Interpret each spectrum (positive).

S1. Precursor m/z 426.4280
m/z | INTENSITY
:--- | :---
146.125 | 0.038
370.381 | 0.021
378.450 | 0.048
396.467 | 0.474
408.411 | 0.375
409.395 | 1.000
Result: Composition C27H56NO2+; not identified further. This scan alone may not settle the call. Eluted at 3017 s.

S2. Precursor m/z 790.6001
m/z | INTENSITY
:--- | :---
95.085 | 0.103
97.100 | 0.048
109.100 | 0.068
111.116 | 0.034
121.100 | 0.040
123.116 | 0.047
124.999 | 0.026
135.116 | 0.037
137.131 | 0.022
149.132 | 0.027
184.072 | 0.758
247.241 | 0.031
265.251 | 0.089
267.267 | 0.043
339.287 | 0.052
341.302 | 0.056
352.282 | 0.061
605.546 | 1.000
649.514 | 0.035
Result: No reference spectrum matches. No confident formula. Low-mass fragments fit 109.100 C8H13+, 95.085 C7H11+. Eluted at 3118 s.

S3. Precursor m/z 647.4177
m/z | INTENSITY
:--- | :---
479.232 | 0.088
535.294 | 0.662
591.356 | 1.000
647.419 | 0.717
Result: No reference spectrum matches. Formula candidates: C30H63O14+, score 0.68. The first would be C30H62O14 as [M+H]+. Assuming C30H63O14+: peaks explained: 591.356 C26H55O14+, 535.294 C22H47O14+, 479.232 C18H39O14+. Neutral losses: C4H8 to 591.356. Eluted at 3163 s.

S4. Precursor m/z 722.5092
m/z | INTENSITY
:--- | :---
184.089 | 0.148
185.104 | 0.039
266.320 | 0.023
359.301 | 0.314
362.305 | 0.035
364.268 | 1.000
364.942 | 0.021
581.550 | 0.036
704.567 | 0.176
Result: Tentative composition C41H73NO7P+. This scan alone may not settle the call. Eluted at 3252 s.

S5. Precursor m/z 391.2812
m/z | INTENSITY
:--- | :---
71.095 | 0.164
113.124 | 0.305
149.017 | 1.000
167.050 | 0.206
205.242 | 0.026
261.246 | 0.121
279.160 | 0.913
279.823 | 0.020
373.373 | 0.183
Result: Tentative composition C24H39O4+. Eluted at 3282 s.

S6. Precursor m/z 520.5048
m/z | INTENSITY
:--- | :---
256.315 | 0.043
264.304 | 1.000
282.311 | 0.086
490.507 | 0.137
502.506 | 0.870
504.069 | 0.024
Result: Composition C34H66NO2+; not identified further. This scan alone may not settle the call. Much of the strong signal is not assigned to this ion. Eluted at 3379 s.

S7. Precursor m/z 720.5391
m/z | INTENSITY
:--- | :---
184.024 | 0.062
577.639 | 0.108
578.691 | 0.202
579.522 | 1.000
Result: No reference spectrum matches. Formula candidates: C39H80NO6P2+, score 0.08. Neutral losses: C2H8NO4P to 579.522. Eluted at 3402 s.

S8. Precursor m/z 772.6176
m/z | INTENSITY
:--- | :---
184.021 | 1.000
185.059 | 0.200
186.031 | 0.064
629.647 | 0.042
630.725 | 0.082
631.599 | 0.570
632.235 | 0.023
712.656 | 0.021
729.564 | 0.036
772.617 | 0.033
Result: Tentative composition C44H87NO7P+. This scan alone may not settle the call. Much of the strong signal is not assigned to this ion. Eluted at 3471 s.

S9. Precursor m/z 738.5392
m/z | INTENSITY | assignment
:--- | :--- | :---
361.308 | 0.257 | C24H41O2+
364.284 | 0.052 | 
378.286 | 1.000 | 
379.022 | 0.025 | 
597.597 | 0.021 | 
720.650 | 0.174 | 
Result: Composition C42H77NO7P+; not identified further. Class: Glycerophospholipids. This scan alone may not settle the call. Eluted at 3473 s.

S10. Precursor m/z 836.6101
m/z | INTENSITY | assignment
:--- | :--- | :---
184.030 | 1.000 | 
651.591 | 0.157 | 
652.607 | 0.024 | 
776.588 | 0.079 | C46H83NO6P+ (loss of C2H4O2)
777.569 | 0.133 | 
Result: Ion C48H87NO8P+, likely [M+H]+ of C48H86NO8P; structure open. Class: Glycerophospholipids. Eluted at 3485 s.

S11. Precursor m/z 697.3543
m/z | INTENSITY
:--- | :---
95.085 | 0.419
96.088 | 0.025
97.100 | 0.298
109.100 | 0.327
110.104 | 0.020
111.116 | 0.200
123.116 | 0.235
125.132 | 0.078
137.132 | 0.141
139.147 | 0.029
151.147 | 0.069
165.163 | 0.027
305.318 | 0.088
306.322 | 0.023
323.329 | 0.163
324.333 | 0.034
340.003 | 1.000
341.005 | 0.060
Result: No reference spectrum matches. Formula candidates: C39H53O11+, score 0.45. Low-mass fragments fit 151.147 C11H19+, 137.132 C10H17+, 125.132 C9H17+, 123.116 C9H15+, 111.116 C8H15+, 109.100 C8H13+, 97.100 C7H13+, 95.085 C7H11+. Eluted at 3586 s.

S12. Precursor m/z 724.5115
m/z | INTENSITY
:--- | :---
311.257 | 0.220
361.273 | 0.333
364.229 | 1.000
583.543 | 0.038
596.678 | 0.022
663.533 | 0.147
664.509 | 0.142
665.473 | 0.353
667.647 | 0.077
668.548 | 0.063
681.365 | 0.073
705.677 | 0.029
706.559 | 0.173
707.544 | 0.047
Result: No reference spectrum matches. Formula candidates: C44H70NO7+, score 0.13. Eluted at 3590 s.

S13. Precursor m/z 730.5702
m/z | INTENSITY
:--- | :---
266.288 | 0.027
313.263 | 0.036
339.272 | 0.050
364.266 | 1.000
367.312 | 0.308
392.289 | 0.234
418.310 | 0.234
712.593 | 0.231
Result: Tentative composition C41H81NO7P+. Eluted at 3650 s.

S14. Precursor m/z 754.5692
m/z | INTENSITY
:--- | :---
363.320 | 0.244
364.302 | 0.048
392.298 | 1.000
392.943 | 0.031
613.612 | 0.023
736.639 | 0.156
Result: Tentative composition C43H81NO7P+. Eluted at 3660 s.

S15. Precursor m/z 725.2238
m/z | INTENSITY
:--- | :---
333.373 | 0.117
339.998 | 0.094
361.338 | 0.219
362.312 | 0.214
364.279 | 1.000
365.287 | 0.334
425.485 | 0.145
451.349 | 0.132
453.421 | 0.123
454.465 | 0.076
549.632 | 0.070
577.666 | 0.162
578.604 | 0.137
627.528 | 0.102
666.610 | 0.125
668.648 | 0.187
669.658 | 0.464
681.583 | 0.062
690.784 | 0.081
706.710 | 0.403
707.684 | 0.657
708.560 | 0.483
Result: Tentative composition C33H41O18+. Much of the strong signal is not assigned to this ion. Eluted at 3717 s.

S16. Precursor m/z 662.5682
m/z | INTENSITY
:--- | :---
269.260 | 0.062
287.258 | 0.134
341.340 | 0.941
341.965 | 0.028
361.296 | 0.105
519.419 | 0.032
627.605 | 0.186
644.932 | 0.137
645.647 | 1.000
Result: Composition C41H76NO5+; not identified further. This scan alone may not settle the call. Much of the strong signal is not assigned to this ion. Eluted at 3749 s.

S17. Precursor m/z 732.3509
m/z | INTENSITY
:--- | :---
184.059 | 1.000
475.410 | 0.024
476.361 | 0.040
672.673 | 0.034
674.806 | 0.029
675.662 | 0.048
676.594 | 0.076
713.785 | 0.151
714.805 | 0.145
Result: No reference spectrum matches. Formula candidates: C36H55NNaO13+, score 0.14. Eluted at 3789 s.

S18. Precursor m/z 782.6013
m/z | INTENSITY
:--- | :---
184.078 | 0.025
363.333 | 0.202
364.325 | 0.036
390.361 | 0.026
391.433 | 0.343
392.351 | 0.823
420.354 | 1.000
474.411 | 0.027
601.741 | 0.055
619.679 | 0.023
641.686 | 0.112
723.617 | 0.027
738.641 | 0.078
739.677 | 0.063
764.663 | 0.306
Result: Tentative composition C45H85NO7P+. Eluted at 3817 s.

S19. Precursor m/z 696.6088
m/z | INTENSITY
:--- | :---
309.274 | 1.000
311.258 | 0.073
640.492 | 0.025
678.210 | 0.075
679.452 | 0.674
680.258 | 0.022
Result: Tentative composition C42H82NO6+. Much of the strong signal is not assigned to this ion. Eluted at 3823 s.

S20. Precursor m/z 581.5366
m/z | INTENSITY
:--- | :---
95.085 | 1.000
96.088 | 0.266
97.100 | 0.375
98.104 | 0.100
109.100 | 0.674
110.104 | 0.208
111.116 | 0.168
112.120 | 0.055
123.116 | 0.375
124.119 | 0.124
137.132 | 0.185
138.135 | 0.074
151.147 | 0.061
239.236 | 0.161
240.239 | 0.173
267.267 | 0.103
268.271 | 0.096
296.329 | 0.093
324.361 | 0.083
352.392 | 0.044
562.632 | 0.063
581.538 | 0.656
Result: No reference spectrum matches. Formula candidates: C39H69N2O+, score 0.33. Low-mass fragments fit 151.147 C11H19+, 137.132 C10H17+, 123.116 C9H15+, 111.116 C8H15+, 109.100 C8H13+, 97.100 C7H13+, 95.085 C7H11+. Eluted at 3870 s.

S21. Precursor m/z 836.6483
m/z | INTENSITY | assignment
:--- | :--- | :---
93.069 | 0.070 | C7H9+
95.085 | 0.136 | C7H11+
97.100 | 0.038 | 
107.085 | 0.056 | C8H11+
109.100 | 0.065 | C8H13+
119.085 | 0.030 | 
121.100 | 0.076 | C9H13+
123.116 | 0.041 | C9H15+
135.116 | 0.061 | C10H15+
145.101 | 0.035 | 
184.072 | 0.427 | C5H15NO4P+
207.997 | 0.038 | 
348.361 | 0.097 | C24H46N+
363.288 | 0.843 | C23H39O3+
376.391 | 0.085 | C26H50N+
391.318 | 1.000 | C25H43O3+
417.333 | 0.044 | C27H45O3+
419.349 | 0.059 | C27H47O3+
445.366 | 0.086 | C29H49O3+
446.337 | 0.185 | 
474.368 | 0.172 | C26H53NO4P+
836.659 | 0.037 | 
Result: Tentative composition C49H91NO7P+. Eluted at 3900 s.

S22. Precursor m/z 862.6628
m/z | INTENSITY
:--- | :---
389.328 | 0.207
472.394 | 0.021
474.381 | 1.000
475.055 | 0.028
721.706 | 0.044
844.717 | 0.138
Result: Composition C51H93NO7P+; not identified further. Class: Glycerophospholipids. This scan alone may not settle the call. Eluted at 3934 s.

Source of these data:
Species: Homo sapiens
Mass spectrometer: LTQ Orbitrap Velos
Run details: method: lipidomics, positive mode, HSS T3 column, LTQ Orbitrap Velos; material: primary human microvascular endothelial cells; treatment: mock infection; extract: MPLEx chloroform phase (lipids); time: 24 h
Dataset: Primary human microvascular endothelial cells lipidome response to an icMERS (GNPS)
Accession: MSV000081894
